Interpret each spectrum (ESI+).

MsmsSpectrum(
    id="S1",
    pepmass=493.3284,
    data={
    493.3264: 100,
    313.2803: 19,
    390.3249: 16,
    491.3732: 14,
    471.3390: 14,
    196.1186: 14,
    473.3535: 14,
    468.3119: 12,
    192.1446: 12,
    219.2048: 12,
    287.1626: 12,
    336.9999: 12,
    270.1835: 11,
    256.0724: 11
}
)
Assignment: Tentative composition C30H46NaO4+. A better scan would help confirm this. Retention 6.7 min.

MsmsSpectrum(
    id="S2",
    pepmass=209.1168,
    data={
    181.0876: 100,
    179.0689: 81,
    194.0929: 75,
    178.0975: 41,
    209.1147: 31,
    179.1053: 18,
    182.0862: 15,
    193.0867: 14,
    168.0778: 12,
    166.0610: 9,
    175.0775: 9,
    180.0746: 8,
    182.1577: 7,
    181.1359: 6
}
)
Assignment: Tentative composition C12H17O3+. The call may need more than this one scan. Retention 6.7 min.

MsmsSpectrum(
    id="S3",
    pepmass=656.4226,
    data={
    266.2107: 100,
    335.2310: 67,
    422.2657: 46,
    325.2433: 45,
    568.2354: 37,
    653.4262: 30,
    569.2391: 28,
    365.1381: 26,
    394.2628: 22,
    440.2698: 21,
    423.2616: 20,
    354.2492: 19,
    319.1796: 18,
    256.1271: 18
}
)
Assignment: Tentative composition C32H58N5O9+. Retention 6.8 min.
Peak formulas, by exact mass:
m/z 266.2107 C16H28NO2+
m/z 319.1796 C21H23N2O+
m/z 325.2433 C13H33N4O5+
m/z 422.2657 C22H36N3O5+
m/z 440.2698 C17H38N5O8+
Structure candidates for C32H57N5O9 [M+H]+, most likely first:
Stephensiolide G, CCCCCCCCCCCC(=O)NC1C(=O)NC(CO)C(=O)NC(CO)C(=O)NC(C(C)C)C(=O)NC(C(C)C)C(=O)OC1C: 37%
other: 63%

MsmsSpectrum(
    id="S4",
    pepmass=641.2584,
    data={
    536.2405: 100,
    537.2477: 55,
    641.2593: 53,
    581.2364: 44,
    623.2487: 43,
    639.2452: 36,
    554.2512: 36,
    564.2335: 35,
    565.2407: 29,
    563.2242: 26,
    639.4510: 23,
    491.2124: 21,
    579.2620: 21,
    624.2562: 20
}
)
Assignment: Composition C35H37N4O8+; not identified further. A better scan would help confirm this. Retention 7.2 min.

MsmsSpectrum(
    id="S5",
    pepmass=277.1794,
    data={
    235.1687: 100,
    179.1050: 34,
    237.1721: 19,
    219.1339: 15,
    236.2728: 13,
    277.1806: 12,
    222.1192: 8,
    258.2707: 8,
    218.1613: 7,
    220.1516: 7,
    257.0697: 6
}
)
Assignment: C17H25O3+; most likely C17H24O3 as [M+H]+. No structure assigned. A better scan would help confirm this. Retention 6.8 min.
Peak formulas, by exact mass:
m/z 235.1687 C15H23O2+ (C2H2O lost)
m/z 277.1806 precursor
Structure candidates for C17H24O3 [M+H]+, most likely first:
(2,6-ditert-butyl-4-formylphenyl) acetate, CC(=O)Oc1c(C(C)(C)C)cc(C=O)cc1C(C)(C)C: 8%
CC(=O)Oc1c(C)cc2c(c1O)C(C)CCC2C(C)C: 3%
(2,4-ditert-butyl-6-formylphenyl) acetate, CC(=O)Oc1c(C=O)cc(C(C)(C)C)cc1C(C)(C)C: 3%
other: 86%

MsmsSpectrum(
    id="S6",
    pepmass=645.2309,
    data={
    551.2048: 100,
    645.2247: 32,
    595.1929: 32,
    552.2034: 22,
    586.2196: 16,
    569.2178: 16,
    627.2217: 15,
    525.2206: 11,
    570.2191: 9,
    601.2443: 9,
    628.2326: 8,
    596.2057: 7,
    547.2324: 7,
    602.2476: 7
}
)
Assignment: Tentative composition C35H34N4NaO7+. Another ion of the same compound would help confirm this. Retention 7.5 min.
Peak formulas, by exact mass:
m/z 552.2034 C33H30NO7+ (C2H4N3Na lost)
m/z 601.2443 C34H34N4NaO5+ (CO2 lost)
m/z 627.2217 C35H32N4NaO6+ (H2O lost)
m/z 645.2247 precursor

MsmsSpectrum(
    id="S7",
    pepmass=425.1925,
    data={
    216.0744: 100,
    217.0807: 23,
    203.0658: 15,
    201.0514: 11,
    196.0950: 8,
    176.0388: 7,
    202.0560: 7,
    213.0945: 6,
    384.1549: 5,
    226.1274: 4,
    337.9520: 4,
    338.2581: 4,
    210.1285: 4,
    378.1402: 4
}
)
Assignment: Tentative composition C23H30NaO6+. A better scan would help confirm this. Retention 6.7 min.

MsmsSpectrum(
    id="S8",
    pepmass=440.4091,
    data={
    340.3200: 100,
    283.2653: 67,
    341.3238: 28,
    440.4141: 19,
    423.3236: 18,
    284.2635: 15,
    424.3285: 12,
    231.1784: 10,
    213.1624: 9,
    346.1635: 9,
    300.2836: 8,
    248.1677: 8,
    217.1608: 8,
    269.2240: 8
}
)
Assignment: Composition C27H54NO3+; not identified further. Retention 7.3 min.

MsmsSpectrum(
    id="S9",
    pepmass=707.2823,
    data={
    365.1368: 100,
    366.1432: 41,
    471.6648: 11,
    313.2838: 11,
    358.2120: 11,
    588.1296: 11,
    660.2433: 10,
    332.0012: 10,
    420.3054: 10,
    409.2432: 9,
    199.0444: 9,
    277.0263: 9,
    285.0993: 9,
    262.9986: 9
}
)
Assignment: Tentative composition C40H44NaO10+. Retention 6.8 min.
Peak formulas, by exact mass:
m/z 199.0444 C5H11O8+
m/z 366.1432 C20H23NaO5+•

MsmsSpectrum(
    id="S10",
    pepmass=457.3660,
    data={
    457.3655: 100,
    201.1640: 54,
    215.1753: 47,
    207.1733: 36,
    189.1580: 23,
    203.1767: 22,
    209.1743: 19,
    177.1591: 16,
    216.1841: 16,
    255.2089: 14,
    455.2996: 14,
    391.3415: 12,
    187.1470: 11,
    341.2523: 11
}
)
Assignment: Composition C30H49O3+; not identified further. Retention 7.2 min.

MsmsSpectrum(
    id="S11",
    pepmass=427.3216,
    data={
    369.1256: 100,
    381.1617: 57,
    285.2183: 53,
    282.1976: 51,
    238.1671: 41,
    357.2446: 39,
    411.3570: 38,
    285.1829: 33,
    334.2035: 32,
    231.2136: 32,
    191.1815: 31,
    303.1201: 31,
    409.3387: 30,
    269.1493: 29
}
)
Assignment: Tentative composition C28H43O3+. A better scan would help confirm this. Some main peaks are unassigned, so the spectrum may be mixed. Retention 7.4 min.

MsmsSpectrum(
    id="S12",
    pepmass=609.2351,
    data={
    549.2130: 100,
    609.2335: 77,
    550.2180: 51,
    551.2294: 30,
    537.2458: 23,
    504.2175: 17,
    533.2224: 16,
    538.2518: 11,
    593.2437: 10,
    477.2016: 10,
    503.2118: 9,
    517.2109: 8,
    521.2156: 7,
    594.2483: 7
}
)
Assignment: Neutral losses: C2H4O2 to 549.2130. Tentative formulas, best first: C29H36F3N4O5S+, score 0.14. Retention 7.3 min.

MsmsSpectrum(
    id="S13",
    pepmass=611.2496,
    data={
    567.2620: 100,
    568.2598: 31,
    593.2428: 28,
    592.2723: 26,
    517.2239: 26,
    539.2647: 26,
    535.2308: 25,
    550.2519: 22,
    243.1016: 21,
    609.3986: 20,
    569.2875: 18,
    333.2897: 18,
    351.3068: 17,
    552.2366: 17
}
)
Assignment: Tentative composition C34H35N4O7+. Retention 7.2 min.

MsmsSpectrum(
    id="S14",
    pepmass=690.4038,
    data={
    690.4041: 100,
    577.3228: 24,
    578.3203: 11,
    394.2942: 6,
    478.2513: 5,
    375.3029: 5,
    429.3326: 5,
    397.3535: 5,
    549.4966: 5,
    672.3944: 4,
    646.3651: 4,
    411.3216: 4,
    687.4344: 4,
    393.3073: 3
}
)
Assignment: Tentative composition C33H57N5NaO9+. Retention 6.7 min.
Peak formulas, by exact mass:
m/z 646.3651 C32H53N3NaO9+ (CH4N2 lost)
m/z 672.3944 C33H55N5NaO8+ (H2O lost)
m/z 690.4041 precursor
Structure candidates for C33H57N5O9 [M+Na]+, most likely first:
Stephensiolide F, CCCCCCC=CCCCC(=O)NC1C(=O)NC(CO)C(=O)NC(CO)C(=O)NC(C(C)C)C(=O)NC(C(C)CC)C(=O)OC1C: 15%
other: 85%

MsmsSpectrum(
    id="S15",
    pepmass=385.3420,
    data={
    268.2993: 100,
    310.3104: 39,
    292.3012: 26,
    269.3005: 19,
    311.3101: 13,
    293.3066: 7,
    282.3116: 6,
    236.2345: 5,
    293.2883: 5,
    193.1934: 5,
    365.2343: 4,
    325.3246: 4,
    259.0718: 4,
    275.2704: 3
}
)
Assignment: Tentative composition C22H45N2O3+. A better scan would help confirm this. Retention 7.2 min.
Peak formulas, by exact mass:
m/z 268.2993 C18H38N+ (C4H7NO3 lost)
m/z 310.3104 C20H40NO+ (C2H5NO2 lost)

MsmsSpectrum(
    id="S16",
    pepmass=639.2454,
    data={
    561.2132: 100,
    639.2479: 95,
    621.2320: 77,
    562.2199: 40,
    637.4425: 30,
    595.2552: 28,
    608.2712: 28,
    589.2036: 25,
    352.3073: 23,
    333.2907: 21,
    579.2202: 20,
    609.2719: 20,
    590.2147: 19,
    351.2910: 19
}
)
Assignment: Tentative composition C35H35N4O8+. Retention 7.3 min.

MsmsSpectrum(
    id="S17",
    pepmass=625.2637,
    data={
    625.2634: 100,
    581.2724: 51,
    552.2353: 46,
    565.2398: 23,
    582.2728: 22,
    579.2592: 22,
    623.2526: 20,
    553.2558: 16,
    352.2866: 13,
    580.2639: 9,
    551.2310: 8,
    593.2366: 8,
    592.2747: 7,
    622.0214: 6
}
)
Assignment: Tentative composition C35H37N4O7+. Retention 6.9 min.

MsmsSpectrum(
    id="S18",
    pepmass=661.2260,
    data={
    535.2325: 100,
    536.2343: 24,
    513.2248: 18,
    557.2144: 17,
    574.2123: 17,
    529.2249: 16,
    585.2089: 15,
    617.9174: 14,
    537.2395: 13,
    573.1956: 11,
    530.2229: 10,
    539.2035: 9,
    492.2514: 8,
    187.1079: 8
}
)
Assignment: Tentative composition C35H34N4NaO8+. Another ion of the same compound would help confirm this. Retention 7.4 min.
Peak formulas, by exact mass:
m/z 187.1079 C8H15N2O3+
m/z 529.2249 C33H29N4O3+ (C2H5NaO5 lost)
m/z 585.2089 C33H30N4NaO5+ (C2H4O3 lost)

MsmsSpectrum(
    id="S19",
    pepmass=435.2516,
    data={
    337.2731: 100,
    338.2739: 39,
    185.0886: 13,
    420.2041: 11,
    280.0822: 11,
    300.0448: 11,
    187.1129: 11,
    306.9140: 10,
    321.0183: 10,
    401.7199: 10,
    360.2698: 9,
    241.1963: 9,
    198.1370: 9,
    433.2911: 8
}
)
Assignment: Tentative composition C21H40O7P+. A better scan would help confirm this. Retention 6.6 min.

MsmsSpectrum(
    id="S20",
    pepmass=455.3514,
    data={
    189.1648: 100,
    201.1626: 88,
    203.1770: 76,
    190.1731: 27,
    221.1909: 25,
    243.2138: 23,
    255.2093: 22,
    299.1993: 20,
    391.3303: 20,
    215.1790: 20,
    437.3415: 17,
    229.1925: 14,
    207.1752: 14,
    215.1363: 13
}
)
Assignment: Composition C30H47O3+; not identified further. Retention 7.3 min.

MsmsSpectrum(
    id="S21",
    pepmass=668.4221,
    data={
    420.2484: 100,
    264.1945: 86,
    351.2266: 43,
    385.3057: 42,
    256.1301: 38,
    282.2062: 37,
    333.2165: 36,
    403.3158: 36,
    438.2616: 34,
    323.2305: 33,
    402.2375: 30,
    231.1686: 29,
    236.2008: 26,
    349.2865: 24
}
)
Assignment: [M+H]+ of C33H57N5O9; a weak lead is Stephensiolide F, CCCCCCC=CCCCC(=O)NC1C(=O)NC(CO)C(=O)NC(CO)C(=O)NC(C(C)C)C(=O)NC(C(C)CC)C(=O)OC1C or something close to it. Retention 6.7 min.
Peak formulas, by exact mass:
m/z 236.2008 C15H26NO+
m/z 282.2062 C16H28NO3+
m/z 333.2165 C19H29N2O3+
m/z 351.2266 C19H31N2O4+
m/z 385.3057 C21H41N2O4+
m/z 402.2375 C22H32N3O4+
m/z 403.3158 C21H43N2O5+
m/z 420.2484 C22H34N3O5+
m/z 438.2616 C24H38O7+•
Structure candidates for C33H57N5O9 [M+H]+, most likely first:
Stephensiolide F, CCCCCCC=CCCCC(=O)NC1C(=O)NC(CO)C(=O)NC(CO)C(=O)NC(C(C)C)C(=O)NC(C(C)CC)C(=O)OC1C: 27%
other: 73%

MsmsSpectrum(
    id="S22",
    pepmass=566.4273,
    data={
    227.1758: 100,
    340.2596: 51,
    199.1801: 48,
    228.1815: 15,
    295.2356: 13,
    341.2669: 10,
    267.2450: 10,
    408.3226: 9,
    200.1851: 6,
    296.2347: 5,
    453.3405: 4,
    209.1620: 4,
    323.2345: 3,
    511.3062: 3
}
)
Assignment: [M+H]+ of C30H55N5O5; a weak lead is Viscumamide, CCC(C)C1NC(=O)C(CC(C)C)NC(=O)C(C(C)CC)NC(=O)C(CC(C)C)NC(=O)C(CC(C)C)NC1=O or something close to it. Retention 6.7 min.
Peak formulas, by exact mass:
m/z 199.1801 C11H23N2O+
m/z 227.1758 C12H23N2O2+
m/z 295.2356 C15H29N5O+•
m/z 340.2596 C18H34N3O3+
m/z 408.3226 C23H42N3O3+ (C7H14N2O2 lost)
Structure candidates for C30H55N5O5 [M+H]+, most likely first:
CC(C)CC1NC(=O)C(CC(C)C)NC(=O)C(CC(C)C)NC(=O)C(CC(C)C)NC(=O)C(CC(C)C)NC1=O: 19%
Viscumamide, CCC(C)C1NC(=O)C(CC(C)C)NC(=O)C(C(C)CC)NC(=O)C(CC(C)C)NC(=O)C(CC(C)C)NC1=O: 13%
Clavatustide C, CCC(C)C1NC(=O)C(CC(C)C)NC(=O)C(CC(C)C)NC(=O)C(CC(C)C)NC(=O)C(C(C)CC)NC1=O: 7%
Cyclo-(L-Ile-Leu-Leu-Leu-Leu), CCC(C)C1NC(=O)C(CC(C)C)NC(=O)C(CC(C)C)NC(=O)C(CC(C)C)NC(=O)C(CC(C)C)NC1=O: 7%
other: 54%

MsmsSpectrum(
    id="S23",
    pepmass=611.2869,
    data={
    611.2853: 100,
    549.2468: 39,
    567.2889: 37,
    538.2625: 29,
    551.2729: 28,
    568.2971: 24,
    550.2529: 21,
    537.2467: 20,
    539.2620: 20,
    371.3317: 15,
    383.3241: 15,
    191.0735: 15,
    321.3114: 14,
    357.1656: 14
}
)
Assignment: Tentative composition C35H39N4O6+. A better scan would help confirm this. Retention 6.8 min.

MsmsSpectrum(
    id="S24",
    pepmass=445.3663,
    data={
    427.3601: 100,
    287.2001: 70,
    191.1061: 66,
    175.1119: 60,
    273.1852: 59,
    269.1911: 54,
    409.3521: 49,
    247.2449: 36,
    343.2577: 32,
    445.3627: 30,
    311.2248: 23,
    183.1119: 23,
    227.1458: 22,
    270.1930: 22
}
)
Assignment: Tentative composition C29H49O3+. Retention 7.2 min.

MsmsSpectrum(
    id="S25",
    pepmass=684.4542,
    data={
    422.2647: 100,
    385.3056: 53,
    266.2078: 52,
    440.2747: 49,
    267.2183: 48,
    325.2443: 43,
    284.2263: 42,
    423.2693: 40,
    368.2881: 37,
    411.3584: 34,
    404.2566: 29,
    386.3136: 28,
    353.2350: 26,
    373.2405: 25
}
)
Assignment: Tentative composition C34H62N5O9+. A better scan would help confirm this. Retention 7.3 min.
Peak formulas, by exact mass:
m/z 266.2078 C11H28N3O4+
m/z 267.2183 C14H27N4O+
m/z 325.2443 C13H33N4O5+
m/z 368.2881 C15H38N5O5+
m/z 373.2405 C26H31NO+•
m/z 385.3056 C21H41N2O4+
m/z 404.2566 C24H36O5+•
m/z 411.3584 C24H47N2O3+
m/z 422.2647 C22H36N3O5+
m/z 440.2747 C22H38N3O6+
Structure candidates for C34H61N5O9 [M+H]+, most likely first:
Stephensiolide K, CCCCCCCCCCCC(=O)NC1C(=O)NC(CO)C(=O)NC(CO)C(=O)NC(C(C)CC)C(=O)NC(C(C)CC)C(=O)OC1C: 28%
CCCCCCCCCCC1OC(=O)CNC(=O)C(CO)NC(=O)C(CO)NC(=O)C(C(C)C)NC(=O)C(CC(C)C)N(C)C(=O)C1C: 3%
other: 69%

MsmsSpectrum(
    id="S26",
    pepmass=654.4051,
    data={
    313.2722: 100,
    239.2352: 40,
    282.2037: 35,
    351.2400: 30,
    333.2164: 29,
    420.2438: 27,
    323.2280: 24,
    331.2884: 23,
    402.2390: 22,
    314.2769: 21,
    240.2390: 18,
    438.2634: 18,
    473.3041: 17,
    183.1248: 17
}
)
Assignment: C32H56N5O9+; most likely C32H55N5O9 as [M+H]+. No structure assigned. A better scan would help confirm this. Retention 6.5 min.
Peak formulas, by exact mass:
m/z 183.1248 C8H15N4O+
m/z 282.2037 C14H26N4O2+•
m/z 323.2280 C13H31N4O5+
m/z 333.2164 C19H29N2O3+
m/z 402.2390 C22H32N3O4+
m/z 420.2438 C17H34N5O7+
Structure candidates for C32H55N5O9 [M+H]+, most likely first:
Stephensiolide E, CCCCCCC=CCCCC(=O)NC1C(=O)NC(CO)C(=O)NC(CO)C(=O)NC(C(C)C)C(=O)NC(C(C)C)C(=O)OC1C: 27%
other: 73%

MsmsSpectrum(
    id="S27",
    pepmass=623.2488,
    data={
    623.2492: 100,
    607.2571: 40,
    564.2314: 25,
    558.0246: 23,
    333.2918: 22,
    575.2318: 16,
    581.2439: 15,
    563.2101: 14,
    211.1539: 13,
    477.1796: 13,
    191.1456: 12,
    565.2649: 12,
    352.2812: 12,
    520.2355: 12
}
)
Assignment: Composition C35H35N4O7+; not identified further. A better scan would help confirm this. Retention 6.8 min.

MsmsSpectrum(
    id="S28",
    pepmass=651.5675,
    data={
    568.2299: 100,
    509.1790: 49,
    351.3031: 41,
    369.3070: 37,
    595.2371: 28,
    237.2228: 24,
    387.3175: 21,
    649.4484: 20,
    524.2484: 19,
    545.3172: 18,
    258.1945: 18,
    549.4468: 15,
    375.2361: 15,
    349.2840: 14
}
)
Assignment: Composition C39H75N2O5+; not identified further. A better scan would help confirm this. Some main peaks are unassigned, so the spectrum may be mixed. Retention 6.9 min.

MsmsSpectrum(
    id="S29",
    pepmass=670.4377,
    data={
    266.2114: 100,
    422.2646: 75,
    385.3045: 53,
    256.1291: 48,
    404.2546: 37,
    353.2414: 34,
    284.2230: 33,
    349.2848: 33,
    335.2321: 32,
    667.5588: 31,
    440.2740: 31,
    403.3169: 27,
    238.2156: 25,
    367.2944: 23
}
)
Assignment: [M+H]+ of C33H59N5O9; a weak lead is Stephensiolide I, CCCCCCCCCCCC(=O)NC1C(=O)NC(CO)C(=O)NC(CO)C(=O)NC(C(C)C)C(=O)NC(C(C)CC)C(=O)OC1C or something close to it. Retention 7.0 min.
Peak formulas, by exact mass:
m/z 238.2156 C15H28NO+
m/z 256.1291 C11H18N3O4+
m/z 266.2114 C16H28NO2+
m/z 284.2230 C16H30NO3+
m/z 335.2321 C19H31N2O3+
m/z 349.2848 C21H37N2O2+
m/z 367.2944 C21H39N2O3+
m/z 403.3169 C21H43N2O5+
m/z 404.2546 C22H34N3O4+
m/z 422.2646 C22H36N3O5+
m/z 440.2740 C22H38N3O6+
Structure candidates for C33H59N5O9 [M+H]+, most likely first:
Stephensiolide I, CCCCCCCCCCCC(=O)NC1C(=O)NC(CO)C(=O)NC(CO)C(=O)NC(C(C)C)C(=O)NC(C(C)CC)C(=O)OC1C: 27%
other: 73%

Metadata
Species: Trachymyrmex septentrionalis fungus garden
Acquired on: maXis
This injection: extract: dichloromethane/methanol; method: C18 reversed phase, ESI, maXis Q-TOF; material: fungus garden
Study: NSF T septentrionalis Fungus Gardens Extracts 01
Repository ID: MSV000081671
